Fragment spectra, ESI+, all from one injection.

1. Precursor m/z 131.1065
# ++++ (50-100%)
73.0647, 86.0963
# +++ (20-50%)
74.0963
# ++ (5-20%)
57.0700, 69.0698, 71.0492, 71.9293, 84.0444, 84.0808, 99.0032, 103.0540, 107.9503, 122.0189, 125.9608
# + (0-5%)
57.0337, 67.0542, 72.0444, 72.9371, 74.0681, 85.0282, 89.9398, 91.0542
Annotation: Small ions: 86.0963 C5H12N+, 84.0808 C5H10N+, 74.0963 C4H12N+, 73.0647 C4H9O+, 71.0492 C4H7O+, 69.0698 C5H9+, 57.0700 C4H9+. Possible markers: 86.0963 (leucine or isoleucine immonium). No formula scored well. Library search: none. It comes off at 1.7 min.

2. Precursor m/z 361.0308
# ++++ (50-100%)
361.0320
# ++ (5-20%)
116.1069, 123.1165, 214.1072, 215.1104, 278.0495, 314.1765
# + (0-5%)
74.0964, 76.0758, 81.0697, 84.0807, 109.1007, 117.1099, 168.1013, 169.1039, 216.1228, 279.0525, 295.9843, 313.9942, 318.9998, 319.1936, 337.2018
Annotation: Small ions: 123.1165 C9H15+, 116.1069 C6H14NO+, 109.1007 C8H13+, 84.0807 C5H10N+, 81.0697 C6H9+, 76.0758 C3H10NO+, 74.0964 C4H12N+. Possible markers: 84.0807 (lysine or pipecolate immonium). No formula scored well. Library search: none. It comes off at 1.6 min.

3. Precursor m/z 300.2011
# ++++ (50-100%)
89.0596 [C4H9O2+], 133.0857 [C6H13O3+], 156.1017 [C8H14NO2+]
# +++ (20-50%)
110.0963, 154.0859 [C8H12NO2+], 259.0215, 283.1745 [C12H27O7+ (loss of NH3)]
# ++ (5-20%)
57.0701 [C4H9+], 69.0700 [C5H9+], 71.0855 [C5H11+], 81.0698 [C6H9+], 83.0856 [C6H11+], 95.0856 [C7H11+], 97.1011 [C7H13+], 130.0648, 177.1119, 182.0808, 253.1543, 255.1703, 258.0268, 259.0599, 272.0804
Annotation: Tentative composition C12H30NO7+. It comes off at 1.6 min.

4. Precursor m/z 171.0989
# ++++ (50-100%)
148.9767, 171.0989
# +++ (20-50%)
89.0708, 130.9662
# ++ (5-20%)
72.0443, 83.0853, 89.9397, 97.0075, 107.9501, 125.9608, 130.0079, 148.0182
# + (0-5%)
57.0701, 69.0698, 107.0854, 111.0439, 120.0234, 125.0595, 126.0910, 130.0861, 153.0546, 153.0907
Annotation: Tentative composition C5H11N6O+. This spectrum alone may not be enough to confirm it. It comes off at 1.7 min.

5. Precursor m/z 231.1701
# ++++ (50-100%)
86.0963 [C5H12N+], 128.1069 [C7H14NO+], 151.0724, 190.1067, 203.0692
# +++ (20-50%)
57.0701 [C4H9+], 102.0548 [C4H8NO2+], 126.0909 [C7H12NO+], 154.0859 [C8H12NO2+ (loss of C3H11NO)], 156.1017 [C8H14NO2+ (loss of C3H9NO)], 172.0972 [C8H14NO3+ (loss of C3H9N)], 175.0750, 203.0858, 213.0916, 213.1273, 214.0528
# ++ (5-20%)
72.0808 [C4H10N+], 95.0853 [C7H11+], 111.0441 [C6H7O2+], 130.0861 [C6H12NO2+], 144.1015 [C7H14NO2+ (loss of C4H9NO)], 169.0833
Annotation: C11H23N2O3+; most likely C11H22N2O3 as [M+H]+. No structure assigned. A better scan would help confirm this. It comes off at 1.6 min.

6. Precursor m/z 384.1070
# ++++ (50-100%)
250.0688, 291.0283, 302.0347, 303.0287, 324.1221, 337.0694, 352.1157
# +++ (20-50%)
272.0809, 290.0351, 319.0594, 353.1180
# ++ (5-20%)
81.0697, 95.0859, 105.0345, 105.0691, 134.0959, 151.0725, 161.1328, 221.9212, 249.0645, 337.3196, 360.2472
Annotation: Small ions: 134.0959 C9H12N+, 95.0859 C7H11+, 81.0697 C6H9+. No formula scored well. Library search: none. It comes off at 1.6 min.

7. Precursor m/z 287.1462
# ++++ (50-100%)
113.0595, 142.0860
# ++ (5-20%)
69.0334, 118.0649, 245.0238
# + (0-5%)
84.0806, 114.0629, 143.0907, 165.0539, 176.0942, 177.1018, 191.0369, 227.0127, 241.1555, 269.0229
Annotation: Small ions: 142.0860 C7H12NO2+, 118.0649 C8H8N+, 69.0334 C4H5O+. No formula scored well. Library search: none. It comes off at 1.6 min.

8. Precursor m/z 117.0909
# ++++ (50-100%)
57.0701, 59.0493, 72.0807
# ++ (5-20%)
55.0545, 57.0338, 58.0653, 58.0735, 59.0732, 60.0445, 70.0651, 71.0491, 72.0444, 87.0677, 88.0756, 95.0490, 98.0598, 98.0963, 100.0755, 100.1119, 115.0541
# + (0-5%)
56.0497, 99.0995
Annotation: The ion at 59.0493 would be the monomer if this is a proton-bound dimer. Mass differences fit C2H4O2 to 57.0701. Small ions: 88.0756 C4H10NO+, 72.0807 C4H10N+, 72.0444 C3H6NO+, 71.0491 C4H7O+, 70.0651 C4H8N+, 60.0445 C2H6NO+, 59.0493 C3H7O+, 58.0653 C3H8N+, 57.0701 C4H9+, 57.0338 C3H5O+, 55.0545 C4H7+. Possible markers: 70.0651 (proline immonium). No formula scored well. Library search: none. It comes off at 1.6 min.

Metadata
Species: Alternaria
Mass spectrometer: Q Exactive
Sample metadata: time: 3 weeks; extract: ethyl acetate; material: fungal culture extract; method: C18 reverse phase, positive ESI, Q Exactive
Project: Chemical and Genetic Fungal Diversity
